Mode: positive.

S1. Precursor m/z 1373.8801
**Major** 366.1373, 204.0874 [C8H14NO5+]
**Moderate** 186.0762 [C8H12NO4+], 367.1397
**Minor** 144.0664, 685.6477, 667.6166, 205.0847 [C12H13O3+], 138.0545 [C7H8NO2+], 126.0534, 667.6526, 528.1843, 187.0781, 126.0330, 368.1420, 784.5724, 203.9811, 385.2121, 792.8522, 46.0184, 204.0067, 263.1334, 206.0916, 211.0983, 265.2016, 282.2694, 448.0689, 603.3513
A weak lead: PS O-29:2, C35H66NO9P, [2M+Na]+. This ion alone may not settle the call. Confidence 0.62. It comes off at 5.3 min.

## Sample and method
Organism: Mus musculus
Acquired on: impact
Sample: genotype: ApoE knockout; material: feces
Project: ApoE-Knockout Mice Hypoxia Antibiotics
MassIVE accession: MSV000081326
